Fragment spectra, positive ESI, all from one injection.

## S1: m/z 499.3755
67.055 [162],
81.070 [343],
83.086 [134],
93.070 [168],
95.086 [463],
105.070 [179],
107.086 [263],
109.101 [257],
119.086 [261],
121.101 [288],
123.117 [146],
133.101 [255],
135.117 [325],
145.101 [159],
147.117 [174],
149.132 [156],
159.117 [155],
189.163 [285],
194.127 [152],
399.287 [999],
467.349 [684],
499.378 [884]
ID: Fragments with one fitting formula: 159.117 C12H15+, 149.132 C11H17+, 147.117 C11H15+, 145.101 C11H13+, 123.117 C9H15+, 119.086 C9H11+, 109.101 C8H13+, 107.086 C8H11+, 105.070 C8H9+, 95.086 C7H11+, 93.070 C7H9+, 83.086 C6H11+, 81.070 C6H9+, 67.055 C5H7+. Eluted at 7.4 min.

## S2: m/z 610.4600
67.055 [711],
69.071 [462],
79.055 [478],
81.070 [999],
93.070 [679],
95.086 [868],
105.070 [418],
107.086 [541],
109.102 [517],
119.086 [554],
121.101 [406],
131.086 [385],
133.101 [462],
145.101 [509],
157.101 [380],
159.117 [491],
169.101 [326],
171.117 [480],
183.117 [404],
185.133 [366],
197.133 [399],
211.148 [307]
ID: Fragments with one fitting formula: 171.117 C13H15+, 169.101 C13H13+, 159.117 C12H15+, 157.101 C12H13+, 145.101 C11H13+, 131.086 C10H11+, 119.086 C9H11+, 109.102 C8H13+, 107.086 C8H11+, 105.070 C8H9+, 95.086 C7H11+, 93.070 C7H9+, 81.070 C6H9+, 79.055 C6H7+. Eluted at 7.4 min.

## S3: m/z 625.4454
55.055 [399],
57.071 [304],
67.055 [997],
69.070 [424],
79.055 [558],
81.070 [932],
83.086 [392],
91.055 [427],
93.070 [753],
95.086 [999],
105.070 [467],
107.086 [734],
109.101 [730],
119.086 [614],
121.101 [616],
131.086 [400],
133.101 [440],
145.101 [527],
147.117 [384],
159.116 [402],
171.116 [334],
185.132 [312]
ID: Fragments with one fitting formula: 171.116 C13H15+, 147.117 C11H15+, 145.101 C11H13+, 131.086 C10H11+, 119.086 C9H11+, 109.101 C8H13+, 107.086 C8H11+, 105.070 C8H9+, 95.086 C7H11+, 93.070 C7H9+, 91.055 C7H7+, 83.086 C6H11+, 81.070 C6H9+, 79.055 C6H7+, 69.070 C5H9+, 67.055 C5H7+. Often a marker: 91.055 (benzyl or tropylium); isomers are possible. Eluted at 7.4 min.

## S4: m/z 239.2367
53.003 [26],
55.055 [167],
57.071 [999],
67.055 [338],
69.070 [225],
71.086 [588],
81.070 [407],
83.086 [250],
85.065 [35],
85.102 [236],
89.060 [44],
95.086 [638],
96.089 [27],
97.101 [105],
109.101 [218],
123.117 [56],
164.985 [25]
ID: Fragments with one fitting formula: 123.117 C9H15+, 109.101 C8H13+, 97.101 C7H13+, 95.086 C7H11+, 85.102 C6H13+, 83.086 C6H11+, 81.070 C6H9+, 71.086 C5H11+, 69.070 C5H9+, 67.055 C5H7+. Eluted at 7.4 min.

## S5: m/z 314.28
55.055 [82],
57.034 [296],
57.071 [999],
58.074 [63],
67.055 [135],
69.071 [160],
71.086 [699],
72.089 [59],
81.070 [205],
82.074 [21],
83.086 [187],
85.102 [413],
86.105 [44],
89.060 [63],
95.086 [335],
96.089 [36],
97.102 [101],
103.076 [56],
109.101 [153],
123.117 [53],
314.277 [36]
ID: Fragments with one fitting formula: 123.117 C9H15+, 109.101 C8H13+, 103.076 C5H11O2+, 97.102 C7H13+, 95.086 C7H11+, 89.060 C4H9O2+, 85.102 C6H13+, 83.086 C6H11+, 81.070 C6H9+, 71.086 C5H11+, 69.071 C5H9+. Eluted at 7.4 min.

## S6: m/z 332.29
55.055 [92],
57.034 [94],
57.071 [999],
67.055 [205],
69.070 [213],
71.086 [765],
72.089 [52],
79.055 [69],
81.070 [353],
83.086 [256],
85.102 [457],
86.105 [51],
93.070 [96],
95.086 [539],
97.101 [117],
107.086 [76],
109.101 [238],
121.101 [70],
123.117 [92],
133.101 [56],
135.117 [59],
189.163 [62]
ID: Fragments with one fitting formula: 123.117 C9H15+, 109.101 C8H13+, 107.086 C8H11+, 97.101 C7H13+, 95.086 C7H11+, 93.070 C7H9+, 85.102 C6H13+, 83.086 C6H11+, 81.070 C6H9+, 79.055 C6H7+, 71.086 C5H11+, 69.070 C5H9+, 67.055 C5H7+, 57.034 C3H5O+, 55.055 C4H7+. Eluted at 7.4 min.

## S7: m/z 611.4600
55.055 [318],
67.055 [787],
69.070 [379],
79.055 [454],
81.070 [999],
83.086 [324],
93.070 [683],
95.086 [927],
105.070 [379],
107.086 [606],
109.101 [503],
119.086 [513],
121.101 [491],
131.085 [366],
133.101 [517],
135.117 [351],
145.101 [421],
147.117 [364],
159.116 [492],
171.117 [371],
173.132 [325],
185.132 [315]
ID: Fragments with one fitting formula: 173.132 C13H17+, 171.117 C13H15+, 147.117 C11H15+, 145.101 C11H13+, 131.085 C10H11+, 119.086 C9H11+, 109.101 C8H13+, 107.086 C8H11+, 105.070 C8H9+, 95.086 C7H11+, 93.070 C7H9+, 83.086 C6H11+, 81.070 C6H9+, 79.055 C6H7+, 69.070 C5H9+, 67.055 C5H7+, 55.055 C4H7+. Eluted at 7.4 min.

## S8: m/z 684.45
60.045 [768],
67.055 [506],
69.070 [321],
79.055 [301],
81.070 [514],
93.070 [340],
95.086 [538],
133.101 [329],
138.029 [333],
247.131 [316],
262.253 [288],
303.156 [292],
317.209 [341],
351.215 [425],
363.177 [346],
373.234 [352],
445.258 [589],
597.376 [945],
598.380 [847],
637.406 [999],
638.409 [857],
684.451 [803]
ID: Fragments with one fitting formula: 95.086 C7H11+, 93.070 C7H9+, 81.070 C6H9+, 79.055 C6H7+, 69.070 C5H9+, 67.055 C5H7+. Eluted at 7.4 min.

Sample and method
Organism or sample type: Euphorbiaceae
Instrument: Q-Exactive Plus
Preparation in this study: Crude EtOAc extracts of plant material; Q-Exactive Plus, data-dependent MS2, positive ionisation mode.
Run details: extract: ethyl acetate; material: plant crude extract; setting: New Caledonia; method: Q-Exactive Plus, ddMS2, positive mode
Title: New Caledonian Euphorbiaceae part1
MassIVE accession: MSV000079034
